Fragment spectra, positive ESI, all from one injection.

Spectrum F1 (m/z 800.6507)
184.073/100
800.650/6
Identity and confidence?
A weak lead: PC O-38:2, C46H90NO7P, [M+H]+. Estimated probability 0.68.

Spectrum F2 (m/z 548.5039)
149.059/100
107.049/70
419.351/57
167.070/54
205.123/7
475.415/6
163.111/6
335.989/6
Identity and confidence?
[M+NH4]+ of C35H62O3; probably Irganox 1076, CCCCCCCCCCCCCCCCCCOC(=O)CCc1cc(C(C)(C)C)c(O)c(C(C)(C)C)c1 or a near isomer. Likely class: Fatty Acyls. Estimated probability 0.73.
Candidates for C35H62O3 [M+NH4]+, with the chance of each: Irganox 1076, CCCCCCCCCCCCCCCCCCOC(=O)CCc1cc(C(C)(C)C)c(O)c(C(C)(C)C)c1 (73%) | octadecyl 3-(2,3-ditert-butyl-4-hydroxyphenyl)propanoate, CCCCCCCCCCCCCCCCCCOC(=O)CCc1ccc(O)c(C(C)(C)C)c1C(C)(C)C (5%) | none of these (22%)

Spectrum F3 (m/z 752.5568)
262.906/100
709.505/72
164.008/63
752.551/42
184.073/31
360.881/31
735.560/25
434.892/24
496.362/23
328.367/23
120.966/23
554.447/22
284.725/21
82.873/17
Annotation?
Tentative composition C41H80NNaO7P+.

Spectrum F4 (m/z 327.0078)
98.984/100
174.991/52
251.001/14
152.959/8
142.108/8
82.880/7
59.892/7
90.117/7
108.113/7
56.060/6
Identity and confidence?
Tentative composition C9H19Cl3O4P+. Estimated probability 0.80.
Candidates for C9H18Cl3O4P [M+H]+, with the chance of each: Tris(2-chloropropyl) phosphate, CC(Cl)COP(=O)(OCC(C)Cl)OCC(C)Cl (38%) | Tris(1-chloro-2-propyl)phosphate, CC(CCl)OP(=O)(OC(C)CCl)OC(C)CCl (17%) | bis(1-chloropropan-2-yl) 2-chloropropyl phosphate, CC(Cl)COP(=O)(OC(C)CCl)OC(C)CCl (6%) | 1-chloropropan-2-yl bis(2-chloropropyl) phosphate, CC(Cl)COP(=O)(OCC(C)Cl)OC(C)CCl (4%) | Tris(3-chloropropyl) phosphate, O=P(OCCCCl)(OCCCCl)OCCCCl (4%) | none of these (31%)

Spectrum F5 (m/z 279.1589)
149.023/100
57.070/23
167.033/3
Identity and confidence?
[M+H]+ of C16H22O4; a weak lead is Dibutyl phthalate, CCCCOC(=O)c1ccccc1C(=O)OCCCC or something close to it. Likely class: Benzene and substituted derivatives. Estimated probability 0.55.
Candidates for C16H22O4 [M+H]+, with the chance of each: Dibutyl phthalate, CCCCOC(=O)c1ccccc1C(=O)OCCCC (55%) | Diisobutyl phthalate, CC(C)COC(=O)c1ccccc1C(=O)OCC(C)C (11%) | none of these (34%)

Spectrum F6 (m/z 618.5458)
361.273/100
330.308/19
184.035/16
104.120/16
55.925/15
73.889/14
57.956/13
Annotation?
Tentative composition C39H72NO4+. Estimated probability 0.67.

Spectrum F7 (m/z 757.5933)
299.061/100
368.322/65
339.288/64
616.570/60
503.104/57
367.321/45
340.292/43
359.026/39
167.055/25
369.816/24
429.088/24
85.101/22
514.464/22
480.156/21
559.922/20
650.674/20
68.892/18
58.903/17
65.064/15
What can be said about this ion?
Composition C43H83NO7P+; not identified further. The selected precursor is its M+1 isotope peak.

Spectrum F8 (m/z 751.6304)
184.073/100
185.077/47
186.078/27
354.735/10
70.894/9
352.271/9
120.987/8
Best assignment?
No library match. Candidate ion formulas, none certain: C41H88N2O7P+, score 0.17.

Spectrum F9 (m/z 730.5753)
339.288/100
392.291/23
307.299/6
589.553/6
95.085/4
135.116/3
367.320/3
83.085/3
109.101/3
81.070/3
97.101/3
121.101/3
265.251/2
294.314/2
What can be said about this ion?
A weak lead: PE O-36:2, C41H80NO7P, [M+H]+. Estimated probability 0.53.

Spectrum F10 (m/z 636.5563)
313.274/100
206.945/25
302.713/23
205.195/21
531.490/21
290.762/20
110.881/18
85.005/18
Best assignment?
Tentative composition C39H74NO5+.

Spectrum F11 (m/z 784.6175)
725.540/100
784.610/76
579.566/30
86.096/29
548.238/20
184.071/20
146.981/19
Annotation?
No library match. No formula scored well. Mass differences fit C3H9N to 725.540.

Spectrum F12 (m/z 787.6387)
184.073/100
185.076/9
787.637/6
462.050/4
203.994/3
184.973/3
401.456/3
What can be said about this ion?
Tentative composition C45H89NO7P+.

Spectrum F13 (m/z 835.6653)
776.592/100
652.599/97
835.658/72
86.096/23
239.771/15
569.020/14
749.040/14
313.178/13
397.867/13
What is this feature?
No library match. No formula scored well. Mass differences fit C3H9N to 776.592.

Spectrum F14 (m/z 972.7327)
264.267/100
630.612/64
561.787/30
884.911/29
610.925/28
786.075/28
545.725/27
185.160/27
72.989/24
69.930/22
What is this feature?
C54H102NO13+; most likely C54H101NO13 as [M+H]+. No structure assigned.

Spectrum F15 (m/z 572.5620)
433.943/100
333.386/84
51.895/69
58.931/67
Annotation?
Likely inorganic or metal-containing ion. Estimated probability 0.65.

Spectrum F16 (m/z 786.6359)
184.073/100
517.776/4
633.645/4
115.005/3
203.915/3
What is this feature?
Tentative composition C45H89NO7P+. Estimated probability 0.86.

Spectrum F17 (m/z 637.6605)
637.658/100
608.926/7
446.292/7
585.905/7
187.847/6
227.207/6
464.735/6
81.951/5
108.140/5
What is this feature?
Likely inorganic or metal-containing ion. Estimated probability 0.65.

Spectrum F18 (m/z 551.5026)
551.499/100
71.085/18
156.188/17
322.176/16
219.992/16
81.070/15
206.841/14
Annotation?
Composition C35H67O4+; not identified further. Another ion of the same compound would help confirm this.

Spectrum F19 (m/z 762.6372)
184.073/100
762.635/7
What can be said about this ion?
A weak lead: PC O-35:0, C43H88NO7P, [M+H]+. A better scan would help confirm this. Estimated probability 0.66.

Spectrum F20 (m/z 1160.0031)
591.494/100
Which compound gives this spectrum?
Composition C70H136NaO10+; not identified further. Another ion of the same compound would help confirm this. Some main peaks are unassigned, so the spectrum may be mixed.

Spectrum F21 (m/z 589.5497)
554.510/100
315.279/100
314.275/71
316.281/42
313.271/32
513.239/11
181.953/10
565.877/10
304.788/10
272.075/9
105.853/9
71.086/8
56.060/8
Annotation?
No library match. No formula scored well. Mass differences fit H2O + NH3 to 554.510.

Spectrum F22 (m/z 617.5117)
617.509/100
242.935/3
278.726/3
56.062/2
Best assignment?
Composition C37H70NaO5+; not identified further. Another ion of the same compound would help confirm this.

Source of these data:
Source: Homo sapiens
Instrument: Thermo Q Exactive Orbitrap
Genotype: THEM6 overexpression
Strain: CWR22res
Material: prostate cancer cells
Extract: butanol-methanol 1:1
Sample metadata: chromatography: Reversed phase; Acquity CSH C18 (100 x 2.1mm, 1.7um); condition: CWR22res_T6_OE
Title: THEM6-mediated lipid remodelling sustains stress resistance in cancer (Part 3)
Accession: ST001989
